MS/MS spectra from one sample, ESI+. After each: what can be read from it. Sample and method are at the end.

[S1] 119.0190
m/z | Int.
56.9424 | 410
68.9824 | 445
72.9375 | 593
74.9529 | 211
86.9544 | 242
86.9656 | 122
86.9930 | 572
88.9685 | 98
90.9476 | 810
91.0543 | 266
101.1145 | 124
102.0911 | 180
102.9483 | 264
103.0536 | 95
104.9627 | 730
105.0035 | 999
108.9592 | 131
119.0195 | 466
Mass differences fit CH4O to 86.9930. Elutes at 3.4 min.

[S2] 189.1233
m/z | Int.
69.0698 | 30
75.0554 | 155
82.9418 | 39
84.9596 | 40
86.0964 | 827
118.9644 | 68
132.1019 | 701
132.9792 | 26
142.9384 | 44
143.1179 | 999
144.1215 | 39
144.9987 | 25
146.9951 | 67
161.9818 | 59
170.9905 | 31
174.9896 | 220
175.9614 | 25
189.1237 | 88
[M+H]+ of C8H16N2O3; probably Gly-Leu, CC(C)CC(NC(=O)CN)C(=O)O or a near isomer. Class: Carboxylic acids and derivatives. (p = 0.79). Elutes at 3.6 min.
Peaks:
- 189.1237 = C8H17N2O3+ precursor
- 143.1179 = C7H15N2O+ loss of CH2O2
- 132.1019 = C6H14NO2+ loss of C2H3NO
- 86.0964 = C5H12N+ loss of C3H5NO3
- 75.0554 = C2H7N2O+ loss of C6H10O2
Structure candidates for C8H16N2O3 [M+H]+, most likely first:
- Gly-Leu, CC(C)CC(NC(=O)CN)C(=O)O: 0.79
- Gly-Ile, CCC(C)C(NC(=O)CN)C(=O)O: 0.04
- none of these: 0.17

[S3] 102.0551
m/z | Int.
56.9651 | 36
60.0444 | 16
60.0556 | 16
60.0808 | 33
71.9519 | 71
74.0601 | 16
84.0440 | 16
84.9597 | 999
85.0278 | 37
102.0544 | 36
Composition C4H8NO2+; not identified further. Much of the strong signal is not assigned to this ion. Elutes at 3.6 min.

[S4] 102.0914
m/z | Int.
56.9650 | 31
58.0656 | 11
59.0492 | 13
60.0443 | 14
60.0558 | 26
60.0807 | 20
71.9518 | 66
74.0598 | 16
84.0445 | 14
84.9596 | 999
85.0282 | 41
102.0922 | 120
Ion formula probably C5H12NO+. May be an in-source fragment. Much of the strong signal is not assigned to this ion. Elutes at 3.7 min.

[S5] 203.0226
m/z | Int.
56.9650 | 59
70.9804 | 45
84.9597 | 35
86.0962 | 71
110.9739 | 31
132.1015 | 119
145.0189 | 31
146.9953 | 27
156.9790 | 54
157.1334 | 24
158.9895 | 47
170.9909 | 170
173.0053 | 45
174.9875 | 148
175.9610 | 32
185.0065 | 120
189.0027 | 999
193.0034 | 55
Unknown. Elutes at 3.9 min.

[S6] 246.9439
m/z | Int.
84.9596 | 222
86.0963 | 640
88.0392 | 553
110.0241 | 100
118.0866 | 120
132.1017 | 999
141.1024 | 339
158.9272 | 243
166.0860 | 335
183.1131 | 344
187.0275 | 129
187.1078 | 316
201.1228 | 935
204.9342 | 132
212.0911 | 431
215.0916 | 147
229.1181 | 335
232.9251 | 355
Mass differences fit C2H2O to 204.9342. Elutes at 4.0 min.

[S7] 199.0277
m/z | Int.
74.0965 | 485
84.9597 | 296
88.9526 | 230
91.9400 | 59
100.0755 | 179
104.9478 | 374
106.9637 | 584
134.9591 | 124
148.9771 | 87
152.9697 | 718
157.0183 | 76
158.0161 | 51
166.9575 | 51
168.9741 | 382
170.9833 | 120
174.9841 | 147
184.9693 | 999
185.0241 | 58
Reads as inorganic or metal-containing ion. (p = 0.80). Elutes at 4.3 min.

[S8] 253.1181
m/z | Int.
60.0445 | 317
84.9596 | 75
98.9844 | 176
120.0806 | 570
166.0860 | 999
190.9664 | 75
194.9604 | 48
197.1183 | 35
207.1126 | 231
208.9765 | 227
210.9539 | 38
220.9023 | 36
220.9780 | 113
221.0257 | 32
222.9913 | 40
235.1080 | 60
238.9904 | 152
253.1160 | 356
[M+H]+ of C12H16N2O4; probably Ser-phe, NC(CO)C(=O)NC(Cc1ccccc1)C(=O)O or a near isomer. Class: Carboxylic acids and derivatives. A better scan would help confirm this. (p = 0.88). Elutes at 4.3 min.
Peaks:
- 253.1160 = C12H17N2O4+ precursor
- 235.1080 = C12H15N2O3+ loss of H2O
- 207.1126 = C11H15N2O2+ loss of CH2O2
- 166.0860 = C9H12NO2+ loss of C3H5NO2
- 120.0806 = C8H10N+ loss of C4H7NO4
- 60.0445 = C2H6NO+ loss of C10H11NO3
Structure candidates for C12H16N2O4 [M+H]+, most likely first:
- Ser-phe, NC(CO)C(=O)NC(Cc1ccccc1)C(=O)O: 0.88
- none of these: 0.12

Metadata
Source: Mus musculus
Instrument: Q Exactive HF
Material: pancreatic islets
Title: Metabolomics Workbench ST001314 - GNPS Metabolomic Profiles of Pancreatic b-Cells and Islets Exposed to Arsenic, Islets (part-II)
